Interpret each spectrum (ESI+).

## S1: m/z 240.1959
(55.0548,71) [C4H7+]
(57.0704,74) [C4H9+]
(67.0548,57) [C5H7+]
(69.0703,117) [C5H9+]
(71.0857,83) [C5H11+]
(79.0540,63) [C6H7+]
(81.0698,72) [C6H9+]
(83.0856,81) [C6H11+]
(95.0855,372) [C7H11+]
(97.0648,81) [C6H9O+]
(100.0759,63) [C5H10NO+]
(107.0855,118) [C8H11+]
(121.1012,245) [C9H13+]
(124.1123,73) [C8H14N+]
(138.1280,141) [C9H16N+]
(177.1641,123) [C13H21+ loss of CH5NO2]
(194.1903,552) [C13H24N+ loss of CH2O2]
(196.0796,69)
(212.2013,63) [C13H26NO+ loss of CO]
(215.8291,55)
(240.1961,1000) [C14H26NO2+ (precursor)]
Call: Tentative composition C14H26NO2+. This spectrum alone may not be enough to confirm it. Confidence 0.77. Observed at 279 s.

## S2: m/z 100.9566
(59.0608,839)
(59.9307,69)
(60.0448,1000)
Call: Unassigned. Observed at 543 s.

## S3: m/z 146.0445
(56.0500,226) [C3H6N+ loss of C2H2O4]
(58.0656,455) [C3H8N+ loss of C2O4]
(60.0448,215) [C2H6NO+ loss of C3H2O3]
(70.0654,44)
(86.0841,41)
(88.0393,659) [C3H6NO2+ loss of C2H2O2]
(97.0077,149)
(100.0215,54)
(102.0549,499) [C4H8NO2+ loss of CO2]
(116.0706,115)
(122.0191,1000)
(124.0148,180)
(128.9507,70)
Call: Tentative composition C5H8NO4+. Confidence 0.62. Observed at 45 s.

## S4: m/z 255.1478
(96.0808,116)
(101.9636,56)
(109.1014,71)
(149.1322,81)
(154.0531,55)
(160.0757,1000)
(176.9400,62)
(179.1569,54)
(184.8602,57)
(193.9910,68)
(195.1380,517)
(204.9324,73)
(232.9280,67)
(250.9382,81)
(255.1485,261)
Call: Unknown. Observed at 295 s.

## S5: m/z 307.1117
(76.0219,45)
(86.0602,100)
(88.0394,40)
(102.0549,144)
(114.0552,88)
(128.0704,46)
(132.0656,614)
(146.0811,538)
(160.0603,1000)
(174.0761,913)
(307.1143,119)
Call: Not annotated. Observed at 29 s.

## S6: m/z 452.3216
(55.0547,72) [C4H7+]
(57.0702,58) [C4H9+]
(82.9370,58)
(84.0365,70)
(89.0596,813) [C4H9O2+]
(101.0961,99) [C6H13O+]
(107.0700,95) [C4H11O3+]
(114.9020,62)
(145.1224,628) [C8H17O2+]
(152.0308,68)
(155.0703,1000) [C8H11O3+]
(157.0863,232) [C8H13O3+]
(163.1327,829) [C8H19O3+]
(173.0800,63) [C8H13O4+]
(217.1080,242) [C10H17O5+]
(255.1598,113)
(273.1714,63)
(317.1953,364)
(381.3156,70)
Call: Likely Bis[2-(2-butoxyethoxy)ethyl] hexandioate, CCCCOCCOCCOC(=O)CCCCC(=O)OCCOCCOCCCC or a close isomer (C22H42O8, [M+NH4]+). Confidence 0.90. Observed at 606 s.
Structure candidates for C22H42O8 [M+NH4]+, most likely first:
- 0.35 Bis[2-(2-butoxyethoxy)ethyl] hexandioate, CCCCOCCOCCOC(=O)CCCCC(=O)OCCOCCOCCCC
- 0.65 other

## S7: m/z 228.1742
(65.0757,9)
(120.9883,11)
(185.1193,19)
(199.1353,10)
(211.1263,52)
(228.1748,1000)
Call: Tentative composition C16H22N+. This scan alone may not settle the call. Observed at 513 s.

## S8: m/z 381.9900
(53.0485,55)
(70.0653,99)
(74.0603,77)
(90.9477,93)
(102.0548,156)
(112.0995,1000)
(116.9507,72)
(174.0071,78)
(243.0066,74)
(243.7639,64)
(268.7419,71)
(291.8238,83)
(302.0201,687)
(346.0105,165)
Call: No confident match or formula. Observed at 36 s.

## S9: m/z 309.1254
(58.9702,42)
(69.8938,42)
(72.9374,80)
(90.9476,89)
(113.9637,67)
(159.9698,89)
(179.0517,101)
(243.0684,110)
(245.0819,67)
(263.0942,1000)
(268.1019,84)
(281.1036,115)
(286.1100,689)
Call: Probably not a sample metabolite as such: iron adduct ion, FeC14H25N2O2+. Confidence 0.58. Observed at 355 s.

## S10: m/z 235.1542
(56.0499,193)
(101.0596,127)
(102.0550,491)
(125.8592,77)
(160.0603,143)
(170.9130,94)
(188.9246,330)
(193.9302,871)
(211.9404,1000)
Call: Unassigned. Observed at 191 s.

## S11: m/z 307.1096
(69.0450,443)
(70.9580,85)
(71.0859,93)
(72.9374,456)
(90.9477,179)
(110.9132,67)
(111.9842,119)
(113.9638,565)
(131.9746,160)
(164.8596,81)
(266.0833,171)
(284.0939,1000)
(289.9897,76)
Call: Unassigned. Observed at 344 s.

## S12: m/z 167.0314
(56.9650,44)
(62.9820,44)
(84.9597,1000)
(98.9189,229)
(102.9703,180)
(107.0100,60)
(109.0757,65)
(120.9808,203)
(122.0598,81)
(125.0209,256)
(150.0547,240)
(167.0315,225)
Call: Reads as inorganic or metal-containing ion. Confidence 0.65. Observed at 16 s.

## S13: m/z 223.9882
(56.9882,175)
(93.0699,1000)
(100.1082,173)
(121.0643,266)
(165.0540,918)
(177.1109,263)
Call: Unassigned. Observed at 39 s.

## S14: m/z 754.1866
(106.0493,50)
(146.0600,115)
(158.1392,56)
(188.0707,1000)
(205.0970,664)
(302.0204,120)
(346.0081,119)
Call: Ranked ion formulas (unconfirmed): C34H38NNaO15P+ (score 0.12, explains 86%). Observed at 55 s.

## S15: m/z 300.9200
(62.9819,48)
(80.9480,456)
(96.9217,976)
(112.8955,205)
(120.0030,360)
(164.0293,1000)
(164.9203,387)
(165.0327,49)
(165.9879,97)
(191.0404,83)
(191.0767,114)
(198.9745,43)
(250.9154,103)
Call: Reads as inorganic or metal-containing ion. Confidence 0.65. Observed at 14 s.

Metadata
Sample origin: Rattus norvegicus
MS platform: Q Exactive
Preparation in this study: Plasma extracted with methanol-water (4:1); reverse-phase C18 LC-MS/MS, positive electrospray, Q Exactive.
Sample: latitude and longitude as deposited: 40.10 N, 102.50 W; time: day 60; method: C18 reverse phase, positive mode, Q Exactive; light cycle: circadian disruption; material: blood plasma; treatment: prebiotic diet; strain: Sprague-Dawley; extract: methanol-water (4:1)
Title: ONR Primary - Rat - plasma
Tags: GNPS, ONR, sleep, metabolomics
